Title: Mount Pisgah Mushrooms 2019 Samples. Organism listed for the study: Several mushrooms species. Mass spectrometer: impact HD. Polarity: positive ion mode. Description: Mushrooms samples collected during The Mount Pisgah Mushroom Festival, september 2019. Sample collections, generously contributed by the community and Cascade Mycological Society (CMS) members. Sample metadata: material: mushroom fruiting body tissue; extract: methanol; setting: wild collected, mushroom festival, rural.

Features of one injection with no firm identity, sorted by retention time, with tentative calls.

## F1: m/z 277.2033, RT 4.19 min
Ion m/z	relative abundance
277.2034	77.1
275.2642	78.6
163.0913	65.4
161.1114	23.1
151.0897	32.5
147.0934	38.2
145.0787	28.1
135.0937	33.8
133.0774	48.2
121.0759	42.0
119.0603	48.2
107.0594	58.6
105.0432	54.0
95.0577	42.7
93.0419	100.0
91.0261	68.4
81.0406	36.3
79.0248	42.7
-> Low-mass fragments fit 121.0759 C7H9N2+, 119.0603 C7H7N2+.

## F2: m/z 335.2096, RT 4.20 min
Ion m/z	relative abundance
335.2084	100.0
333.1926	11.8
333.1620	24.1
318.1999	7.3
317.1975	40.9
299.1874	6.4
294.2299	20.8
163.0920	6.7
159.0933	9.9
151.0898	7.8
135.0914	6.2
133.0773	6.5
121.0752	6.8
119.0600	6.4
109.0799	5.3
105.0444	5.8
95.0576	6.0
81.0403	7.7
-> Precursor loses H2O to 317.1975, 2 H2O to 299.1874. Low-mass fragments fit 135.0914 C8H11N2+, 121.0752 C7H9N2+, 119.0600 C7H7N2+, 105.0444 C6H5N2+.

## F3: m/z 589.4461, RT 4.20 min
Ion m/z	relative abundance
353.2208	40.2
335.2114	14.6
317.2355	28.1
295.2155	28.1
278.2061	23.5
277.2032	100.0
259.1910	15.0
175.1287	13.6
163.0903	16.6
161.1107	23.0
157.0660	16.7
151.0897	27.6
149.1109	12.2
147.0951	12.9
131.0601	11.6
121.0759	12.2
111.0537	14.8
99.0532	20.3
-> Low-mass fragments fit 131.0601 C8H7N2+, 121.0759 C7H9N2+.

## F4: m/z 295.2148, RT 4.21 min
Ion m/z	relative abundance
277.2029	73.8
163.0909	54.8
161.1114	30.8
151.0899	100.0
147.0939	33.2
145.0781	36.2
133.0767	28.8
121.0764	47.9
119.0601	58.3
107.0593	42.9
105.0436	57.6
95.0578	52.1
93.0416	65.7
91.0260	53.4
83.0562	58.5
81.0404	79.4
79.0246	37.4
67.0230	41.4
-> Precursor loses H2O to 277.2029. Low-mass fragments fit 121.0764 C7H9N2+, 119.0601 C7H7N2+.

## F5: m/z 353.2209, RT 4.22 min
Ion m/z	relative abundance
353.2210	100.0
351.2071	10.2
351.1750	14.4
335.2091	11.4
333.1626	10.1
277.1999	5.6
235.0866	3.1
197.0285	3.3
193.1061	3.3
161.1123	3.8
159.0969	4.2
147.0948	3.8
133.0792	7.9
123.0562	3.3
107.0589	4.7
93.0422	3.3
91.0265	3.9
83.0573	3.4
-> Tentative composition C20H30N2NaO2+. This scan alone may not settle the call.

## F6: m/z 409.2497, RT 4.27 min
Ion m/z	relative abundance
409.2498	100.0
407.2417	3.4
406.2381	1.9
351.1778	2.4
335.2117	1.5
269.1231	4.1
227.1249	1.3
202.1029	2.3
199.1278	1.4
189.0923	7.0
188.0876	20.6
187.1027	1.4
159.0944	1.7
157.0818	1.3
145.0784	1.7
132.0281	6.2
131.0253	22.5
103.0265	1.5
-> Tentative composition C25H33N2O3+. This scan alone may not settle the call.

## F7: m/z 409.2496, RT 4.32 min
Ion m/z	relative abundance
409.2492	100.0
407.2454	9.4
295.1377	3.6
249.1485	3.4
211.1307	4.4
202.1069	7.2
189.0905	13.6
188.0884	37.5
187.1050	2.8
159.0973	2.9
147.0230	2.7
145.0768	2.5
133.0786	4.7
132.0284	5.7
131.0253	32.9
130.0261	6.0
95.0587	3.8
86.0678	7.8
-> Tentative composition C25H33N2O3+. This scan alone may not settle the call.

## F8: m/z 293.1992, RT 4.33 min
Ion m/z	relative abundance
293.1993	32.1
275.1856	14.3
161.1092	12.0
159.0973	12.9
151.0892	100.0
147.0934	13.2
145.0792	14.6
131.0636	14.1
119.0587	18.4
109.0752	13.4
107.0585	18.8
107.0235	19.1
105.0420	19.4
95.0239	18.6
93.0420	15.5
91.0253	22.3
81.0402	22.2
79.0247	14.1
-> Low-mass fragments fit 109.0752 C6H9N2+.
